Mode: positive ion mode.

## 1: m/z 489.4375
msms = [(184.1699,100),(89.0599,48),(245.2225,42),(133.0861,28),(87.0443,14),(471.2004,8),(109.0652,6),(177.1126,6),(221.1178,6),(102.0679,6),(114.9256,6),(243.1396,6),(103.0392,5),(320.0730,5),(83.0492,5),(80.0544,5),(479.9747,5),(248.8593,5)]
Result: Small ions: 133.0861 C6H13O3+, 109.0652 C7H9O+, 103.0392 C4H7O3+, 89.0599 C4H9O2+, 87.0443 C4H7O2+, 83.0492 C5H7O+. Commonly read as 133.0861 (polyethylene glycol unit), 89.0599 (polyethylene glycol unit), though other structures fit. No confident formula. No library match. Elutes at 14.7 min.

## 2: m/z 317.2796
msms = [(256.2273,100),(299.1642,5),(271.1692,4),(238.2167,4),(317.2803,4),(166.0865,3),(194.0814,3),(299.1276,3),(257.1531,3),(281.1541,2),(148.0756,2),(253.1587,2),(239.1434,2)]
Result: Formula candidates: C17H37N2O3+, score 0.25. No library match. Elutes at 14.9 min.

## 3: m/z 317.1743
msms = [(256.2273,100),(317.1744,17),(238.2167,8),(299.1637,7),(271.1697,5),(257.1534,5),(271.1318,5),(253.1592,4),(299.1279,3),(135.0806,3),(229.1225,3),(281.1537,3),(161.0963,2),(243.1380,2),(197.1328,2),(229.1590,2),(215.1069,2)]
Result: Ion formula probably C19H25O4+. Much of the strong signal is not assigned to this ion. Elutes at 15.0 min.

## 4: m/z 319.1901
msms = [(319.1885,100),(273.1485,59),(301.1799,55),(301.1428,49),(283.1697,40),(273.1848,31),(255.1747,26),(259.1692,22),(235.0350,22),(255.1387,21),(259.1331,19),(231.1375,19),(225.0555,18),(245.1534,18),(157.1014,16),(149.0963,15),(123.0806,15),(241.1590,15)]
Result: Neutral losses: H2O to 301.1799, 2 H2O to 283.1697, CH2O2 to 273.1848, C2H6O to 273.1485. Small ions: 157.1014 C12H13+, 149.0963 C10H13O+, 123.0806 C8H11O+. No confident formula. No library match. Elutes at 15.3 min.

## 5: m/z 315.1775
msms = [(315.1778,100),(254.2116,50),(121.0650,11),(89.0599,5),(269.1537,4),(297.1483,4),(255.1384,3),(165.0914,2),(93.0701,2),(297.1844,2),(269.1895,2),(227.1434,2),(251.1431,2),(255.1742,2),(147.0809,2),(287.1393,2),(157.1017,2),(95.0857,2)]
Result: Small ions: 121.0650 C8H9O+, 89.0599 C4H9O2+. No confident formula. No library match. Elutes at 15.3 min.

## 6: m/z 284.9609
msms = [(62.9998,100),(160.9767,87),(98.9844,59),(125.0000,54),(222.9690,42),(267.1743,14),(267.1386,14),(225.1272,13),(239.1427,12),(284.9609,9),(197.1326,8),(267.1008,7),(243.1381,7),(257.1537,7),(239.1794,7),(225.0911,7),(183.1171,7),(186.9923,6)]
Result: Tentatively Tris(2-chloroethyl) phosphate, O=P(OCCCl)(OCCCl)OCCCl (C6H12Cl3O4P, [M+H]+). Confidence 0.69. Elutes at 15.3 min.
Structure candidates for C6H12Cl3O4P [M+H]+, most likely first: 69% Tris(2-chloroethyl) phosphate, O=P(OCCCl)(OCCCl)OCCCl; 31% something else

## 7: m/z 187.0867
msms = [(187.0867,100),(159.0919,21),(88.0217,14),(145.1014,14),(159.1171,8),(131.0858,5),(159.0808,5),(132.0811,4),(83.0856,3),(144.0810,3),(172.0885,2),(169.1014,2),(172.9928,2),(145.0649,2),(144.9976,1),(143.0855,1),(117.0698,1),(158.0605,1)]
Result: C11H11N2O+; most likely C11H10N2O as [M+H]+. No structure assigned. Elutes at 15.4 min.

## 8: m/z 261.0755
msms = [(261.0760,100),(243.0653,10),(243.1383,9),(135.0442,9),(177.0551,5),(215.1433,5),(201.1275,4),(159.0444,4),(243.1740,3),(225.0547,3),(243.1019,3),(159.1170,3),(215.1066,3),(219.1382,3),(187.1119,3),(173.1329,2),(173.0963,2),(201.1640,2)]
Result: Neutral losses: H2O to 243.0653, 2 H2O to 225.0547. No confident formula. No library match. Elutes at 16.1 min.

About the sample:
Mass spectrometer: Q Exactive HF
Material: river surface water
Extract: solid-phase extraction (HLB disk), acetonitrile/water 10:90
Method: LC-HRMS Q Exactive HF, positive mode
Setting: river, Luxembourg monitoring
Study: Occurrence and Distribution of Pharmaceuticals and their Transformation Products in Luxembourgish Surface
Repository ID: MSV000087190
